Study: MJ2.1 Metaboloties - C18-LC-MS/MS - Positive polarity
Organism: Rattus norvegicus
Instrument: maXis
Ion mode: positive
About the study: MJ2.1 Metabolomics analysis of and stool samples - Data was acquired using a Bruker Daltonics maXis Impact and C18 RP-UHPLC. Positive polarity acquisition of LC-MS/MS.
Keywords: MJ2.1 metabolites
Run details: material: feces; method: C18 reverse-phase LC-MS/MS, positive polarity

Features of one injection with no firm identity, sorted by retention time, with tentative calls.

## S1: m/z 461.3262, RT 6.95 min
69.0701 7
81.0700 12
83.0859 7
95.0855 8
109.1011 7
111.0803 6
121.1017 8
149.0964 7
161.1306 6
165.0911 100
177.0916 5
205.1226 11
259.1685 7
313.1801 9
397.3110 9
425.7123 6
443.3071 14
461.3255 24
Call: Tentative composition C28H45O5+.
Annotated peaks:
- 69.0701 C5H9+
- 81.0700 C6H9+
- 83.0859 C6H11+
- 95.0855 C7H11+
- 109.1011 C8H13+
- 111.0803 C7H11O+
- 121.1017 C9H13+
- 149.0964 C10H13O+
- 165.0911 C10H13O2+
- 177.0916 C11H13O2+
- 205.1226 C13H17O2+
- 259.1685 C17H23O2+
- 397.3110 C27H41O2+
- 461.3255 C28H45O5+ (precursor)
Structure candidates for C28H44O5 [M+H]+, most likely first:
- Cc1c(C)c2c(c(C)c1OC(=O)CCC(=O)O)CCC(C)(CCCC(C)CCCC(C)C)O2: 0.29
- something else: 0.71

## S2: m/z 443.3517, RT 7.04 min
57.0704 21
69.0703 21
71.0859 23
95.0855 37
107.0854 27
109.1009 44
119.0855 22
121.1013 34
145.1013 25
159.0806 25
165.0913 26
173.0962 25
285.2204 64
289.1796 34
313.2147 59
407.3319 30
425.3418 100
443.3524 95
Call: Likely formula C29H46O3 ([M+H]+, ion C29H47O3+).
Annotated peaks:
- 57.0704 C4H9+
- 69.0703 C5H9+
- 71.0859 C5H11+
- 95.0855 C7H11+
- 107.0854 C8H11+
- 109.1009 C8H13+
- 119.0855 C9H11+
- 121.1013 C9H13+
- 145.1013 C11H13+
- 159.0806 C11H11O+
- 165.0913 C10H13O2+
- 173.0962 C12H13O+
- 285.2204 C20H29O+
- 289.1796 C18H25O3+
- 407.3319 C29H43O+
- 425.3418 C29H45O2+
- 443.3524 C29H47O3+ (precursor)

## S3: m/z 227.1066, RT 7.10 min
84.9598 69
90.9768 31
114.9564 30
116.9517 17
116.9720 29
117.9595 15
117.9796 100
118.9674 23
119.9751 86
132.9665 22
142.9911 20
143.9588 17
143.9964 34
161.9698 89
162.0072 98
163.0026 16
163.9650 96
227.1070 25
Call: Tentative composition C15H15O2+. The call may need more than this one scan. Some main peaks are unassigned, so the spectrum may be mixed.

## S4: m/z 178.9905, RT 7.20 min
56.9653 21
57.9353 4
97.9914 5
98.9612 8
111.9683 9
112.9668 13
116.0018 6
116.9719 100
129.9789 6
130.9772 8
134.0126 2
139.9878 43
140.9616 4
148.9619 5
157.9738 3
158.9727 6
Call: Likely inorganic or metal-containing ion.

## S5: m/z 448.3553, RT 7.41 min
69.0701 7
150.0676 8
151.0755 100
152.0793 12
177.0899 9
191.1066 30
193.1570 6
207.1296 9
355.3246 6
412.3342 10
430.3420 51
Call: Fragments with one fitting formula: 69.0701 C5H9+. Ranked ion formulas (unconfirmed): C26H46N3O3+, score 0.12. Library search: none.

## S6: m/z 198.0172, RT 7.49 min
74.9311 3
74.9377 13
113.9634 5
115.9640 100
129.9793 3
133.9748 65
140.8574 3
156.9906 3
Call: Likely inorganic or metal-containing ion.

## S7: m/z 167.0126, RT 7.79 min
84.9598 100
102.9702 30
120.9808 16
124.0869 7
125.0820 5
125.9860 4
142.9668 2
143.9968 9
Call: Likely inorganic or metal-containing ion.

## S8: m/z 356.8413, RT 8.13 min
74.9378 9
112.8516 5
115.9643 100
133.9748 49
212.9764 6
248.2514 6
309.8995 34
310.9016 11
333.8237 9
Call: Likely inorganic or metal-containing ion.

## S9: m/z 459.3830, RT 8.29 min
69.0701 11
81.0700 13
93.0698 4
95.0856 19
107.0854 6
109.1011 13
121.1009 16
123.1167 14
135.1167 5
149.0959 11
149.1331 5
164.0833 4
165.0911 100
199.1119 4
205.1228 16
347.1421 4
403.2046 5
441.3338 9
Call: Likely formula C30H50O3 ([M+H]+, ion C30H51O3+).
Annotated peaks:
- 69.0701 C5H9+
- 81.0700 C6H9+
- 93.0698 C7H9+
- 95.0856 C7H11+
- 107.0854 C8H11+
- 109.1011 C8H13+
- 121.1009 C9H13+
- 123.1167 C9H15+
- 135.1167 C10H15+
- 149.0959 C10H13O+
- 149.1331 C11H17+
- 165.0911 C10H13O2+
- 199.1119 C14H15O+
- 205.1228 C13H17O2+
Structure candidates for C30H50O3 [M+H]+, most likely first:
- CC(=O)C(C)CCCC(C)CCCC(C)CCCC1(C)CCc2c(C)c(O)c(C)c(C)c2O1: 0.12
- something else: 0.88

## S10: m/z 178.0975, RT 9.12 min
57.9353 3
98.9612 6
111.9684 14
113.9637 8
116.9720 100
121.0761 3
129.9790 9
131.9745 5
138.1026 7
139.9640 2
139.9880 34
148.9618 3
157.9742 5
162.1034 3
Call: The ion is C9H12N3O+. A better scan would help confirm this. Some main peaks are unassigned, so the spectrum may be mixed.
